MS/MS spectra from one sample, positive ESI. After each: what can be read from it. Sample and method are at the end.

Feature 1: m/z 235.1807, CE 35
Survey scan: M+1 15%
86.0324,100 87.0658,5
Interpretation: Tentative composition C14H23N2O+. Much of the strong signal is not assigned to this ion. RT 56.2 min.

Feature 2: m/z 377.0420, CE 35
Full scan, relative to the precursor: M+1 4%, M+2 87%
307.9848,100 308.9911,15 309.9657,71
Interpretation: Likely inorganic or metal-containing ion. A better scan would help confirm this. RT 56.5 min.

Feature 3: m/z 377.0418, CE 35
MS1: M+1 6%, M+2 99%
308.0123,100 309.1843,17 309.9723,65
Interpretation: Likely inorganic or metal-containing ion. A better scan would help confirm this. RT 56.5 min.

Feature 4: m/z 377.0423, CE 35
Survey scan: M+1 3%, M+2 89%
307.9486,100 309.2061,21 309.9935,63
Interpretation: Likely inorganic or metal-containing ion. A better scan would help confirm this. RT 56.2 min.

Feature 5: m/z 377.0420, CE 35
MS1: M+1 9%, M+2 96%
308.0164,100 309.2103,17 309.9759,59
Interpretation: Likely inorganic or metal-containing ion. A better scan would help confirm this. RT 56.4 min.

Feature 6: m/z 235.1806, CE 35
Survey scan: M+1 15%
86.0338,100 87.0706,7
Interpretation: Tentative composition C14H23N2O+. Much of the strong signal is not assigned to this ion. RT 56.4 min.

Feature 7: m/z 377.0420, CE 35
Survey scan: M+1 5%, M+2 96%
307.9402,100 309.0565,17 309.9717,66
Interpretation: Likely inorganic or metal-containing ion. A better scan would help confirm this. RT 56.5 min.

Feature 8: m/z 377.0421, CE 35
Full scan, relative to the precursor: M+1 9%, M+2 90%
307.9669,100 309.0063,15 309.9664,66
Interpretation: Likely inorganic or metal-containing ion. RT 56.2 min.

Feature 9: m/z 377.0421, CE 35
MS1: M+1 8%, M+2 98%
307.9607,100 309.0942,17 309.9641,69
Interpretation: Likely inorganic or metal-containing ion. RT 56.5 min.

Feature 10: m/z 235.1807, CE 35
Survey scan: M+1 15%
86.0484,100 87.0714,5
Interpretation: Tentative composition C14H23N2O+. RT 56.5 min.

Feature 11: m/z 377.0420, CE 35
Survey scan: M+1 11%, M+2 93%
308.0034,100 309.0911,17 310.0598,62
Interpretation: Likely inorganic or metal-containing ion. A better scan would help confirm this. RT 56.6 min.

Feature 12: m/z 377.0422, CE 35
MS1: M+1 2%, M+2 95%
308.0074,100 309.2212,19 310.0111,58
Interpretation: Likely inorganic or metal-containing ion. A better scan would help confirm this. RT 56.7 min.

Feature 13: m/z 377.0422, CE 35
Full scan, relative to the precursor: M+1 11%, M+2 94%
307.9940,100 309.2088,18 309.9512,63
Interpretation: Likely inorganic or metal-containing ion. A better scan would help confirm this. RT 56.4 min.

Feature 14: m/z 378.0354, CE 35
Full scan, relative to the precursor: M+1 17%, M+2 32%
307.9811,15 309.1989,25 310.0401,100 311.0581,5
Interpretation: Likely inorganic or metal-containing ion. A better scan would help confirm this. RT 56.4 min.

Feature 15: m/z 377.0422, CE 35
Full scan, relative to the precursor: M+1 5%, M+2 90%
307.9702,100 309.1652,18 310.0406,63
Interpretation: Likely inorganic or metal-containing ion. A better scan would help confirm this. RT 56.3 min.

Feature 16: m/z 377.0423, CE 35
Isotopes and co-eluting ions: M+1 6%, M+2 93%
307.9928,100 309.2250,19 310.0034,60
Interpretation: Likely inorganic or metal-containing ion. A better scan would help confirm this. RT 56.3 min.

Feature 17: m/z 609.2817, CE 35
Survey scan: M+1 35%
174.1502,4 195.0475,18 196.1725,6 236.0745,7[C8H14NO7+] 365.2121,8[C24H29O3+] 366.2465,12 368.2099,9 369.3024,11 397.1873,62 398.2268,100 436.2433,13 437.2843,11[C32H37O+ (loss of CH4N2O8)] 448.1918,73[C30H26NO3+ (loss of C3H15NO6)] 449.1904,99[C22H29N2O8+ (loss of C11H12O)] 577.2448,7 578.2567,37 592.3348,5 593.2745,4
Interpretation: Tentative composition C33H41N2O9+. A better scan would help confirm this. RT 56.2 min.

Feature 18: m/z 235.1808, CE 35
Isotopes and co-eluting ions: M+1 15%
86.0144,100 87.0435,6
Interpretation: Tentative composition C14H23N2O+. RT 56.5 min.

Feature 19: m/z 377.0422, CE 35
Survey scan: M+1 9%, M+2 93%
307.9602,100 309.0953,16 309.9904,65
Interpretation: Likely inorganic or metal-containing ion. A better scan would help confirm this. RT 56.7 min.

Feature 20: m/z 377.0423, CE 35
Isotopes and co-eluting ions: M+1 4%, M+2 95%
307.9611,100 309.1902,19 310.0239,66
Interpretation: Likely inorganic or metal-containing ion. A better scan would help confirm this. RT 56.3 min.

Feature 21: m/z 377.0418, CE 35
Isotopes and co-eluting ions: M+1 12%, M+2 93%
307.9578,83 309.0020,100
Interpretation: Likely inorganic or metal-containing ion. A better scan would help confirm this. RT 56.6 min.

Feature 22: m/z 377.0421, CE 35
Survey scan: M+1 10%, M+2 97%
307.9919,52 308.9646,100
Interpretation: Likely inorganic or metal-containing ion. A better scan would help confirm this. RT 56.4 min.

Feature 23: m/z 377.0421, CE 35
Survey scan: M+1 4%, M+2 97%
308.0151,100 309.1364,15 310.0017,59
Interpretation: Likely inorganic or metal-containing ion. A better scan would help confirm this. RT 56.2 min.

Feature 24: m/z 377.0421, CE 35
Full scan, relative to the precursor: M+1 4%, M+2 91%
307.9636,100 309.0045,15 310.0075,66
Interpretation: Likely inorganic or metal-containing ion. A better scan would help confirm this. RT 56.6 min.

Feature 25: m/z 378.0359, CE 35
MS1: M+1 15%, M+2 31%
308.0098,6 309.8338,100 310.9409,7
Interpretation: Likely inorganic or metal-containing ion. A better scan would help confirm this. RT 56.2 min.

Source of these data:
Listed for the study as a whole: Jatropha curcas, blank sample
Mass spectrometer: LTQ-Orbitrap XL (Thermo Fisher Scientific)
This injection: organism: Jatropha curcas; dev stage: stage 2; isolate: KDRI2022_SE15_JC0002; tissue: fruit
Study: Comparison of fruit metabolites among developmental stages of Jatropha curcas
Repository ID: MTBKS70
